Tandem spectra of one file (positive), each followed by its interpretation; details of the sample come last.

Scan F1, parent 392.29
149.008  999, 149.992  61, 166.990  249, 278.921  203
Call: Likely siloxane background ion. A better scan would help confirm this. It comes off at 263 s.

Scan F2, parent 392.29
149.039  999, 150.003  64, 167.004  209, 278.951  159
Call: Likely siloxane background ion. A better scan would help confirm this. It comes off at 258 s.

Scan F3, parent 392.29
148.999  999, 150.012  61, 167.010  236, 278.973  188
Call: Likely siloxane background ion. A better scan would help confirm this. It comes off at 255 s.

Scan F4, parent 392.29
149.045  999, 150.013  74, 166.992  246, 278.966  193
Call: Likely siloxane background ion. It comes off at 250 s.

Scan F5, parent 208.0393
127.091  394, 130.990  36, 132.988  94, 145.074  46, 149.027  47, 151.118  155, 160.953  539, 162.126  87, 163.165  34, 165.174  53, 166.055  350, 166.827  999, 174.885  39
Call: Likely inorganic or metal-containing ion. A better scan would help confirm this. It comes off at 896 s.

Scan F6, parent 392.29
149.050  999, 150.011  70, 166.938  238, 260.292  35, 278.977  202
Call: Likely siloxane background ion. A better scan would help confirm this. It comes off at 259 s.

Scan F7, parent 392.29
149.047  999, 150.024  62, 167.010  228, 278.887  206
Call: Likely siloxane background ion. It comes off at 266 s.

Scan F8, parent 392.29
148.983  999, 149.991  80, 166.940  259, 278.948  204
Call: Likely siloxane background ion. A better scan would help confirm this. It comes off at 264 s.

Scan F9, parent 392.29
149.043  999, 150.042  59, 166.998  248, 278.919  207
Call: Likely siloxane background ion. A better scan would help confirm this. It comes off at 272 s.

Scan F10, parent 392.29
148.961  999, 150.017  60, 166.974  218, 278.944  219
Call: Likely siloxane background ion. A better scan would help confirm this. It comes off at 256 s.

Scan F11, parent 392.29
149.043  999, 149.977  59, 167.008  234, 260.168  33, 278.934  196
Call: Likely siloxane background ion. A better scan would help confirm this. It comes off at 269 s.

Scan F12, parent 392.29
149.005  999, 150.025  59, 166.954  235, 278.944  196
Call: Likely siloxane background ion. A better scan would help confirm this. It comes off at 251 s.

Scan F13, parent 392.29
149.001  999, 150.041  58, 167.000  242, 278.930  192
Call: Likely siloxane background ion. A better scan would help confirm this. It comes off at 278 s.

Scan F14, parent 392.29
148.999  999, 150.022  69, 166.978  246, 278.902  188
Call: Likely siloxane background ion. A better scan would help confirm this. It comes off at 273 s.

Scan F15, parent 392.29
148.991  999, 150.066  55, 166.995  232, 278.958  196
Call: Likely siloxane background ion. A better scan would help confirm this. It comes off at 276 s.

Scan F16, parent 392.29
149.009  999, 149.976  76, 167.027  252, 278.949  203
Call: Likely siloxane background ion. A better scan would help confirm this. It comes off at 271 s.

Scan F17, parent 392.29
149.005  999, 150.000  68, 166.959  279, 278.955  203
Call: Likely siloxane background ion. A better scan would help confirm this. It comes off at 257 s.

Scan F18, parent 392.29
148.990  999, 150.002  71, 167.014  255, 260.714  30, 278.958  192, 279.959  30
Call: Likely siloxane background ion. A better scan would help confirm this. It comes off at 277 s.

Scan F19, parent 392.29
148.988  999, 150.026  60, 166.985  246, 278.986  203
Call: Likely siloxane background ion. A better scan would help confirm this. It comes off at 275 s.

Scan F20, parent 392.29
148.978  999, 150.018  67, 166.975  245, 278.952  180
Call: Likely siloxane background ion. A better scan would help confirm this. It comes off at 254 s.

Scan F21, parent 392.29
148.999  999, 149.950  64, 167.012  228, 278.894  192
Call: Likely siloxane background ion. A better scan would help confirm this. It comes off at 270 s.

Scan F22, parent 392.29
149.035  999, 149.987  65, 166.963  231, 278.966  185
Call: Likely siloxane background ion. A better scan would help confirm this. It comes off at 265 s.

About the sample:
Source: Thalassiosira pseudonana
Instrument: Thermo Scientific LTQ FT Ultra
Study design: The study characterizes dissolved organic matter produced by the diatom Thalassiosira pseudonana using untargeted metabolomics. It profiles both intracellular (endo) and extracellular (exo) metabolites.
Sample: method: reverse phase LC, LTQ FT Ultra, ESI positive; extract: 90:10 water:acetonitrile
Data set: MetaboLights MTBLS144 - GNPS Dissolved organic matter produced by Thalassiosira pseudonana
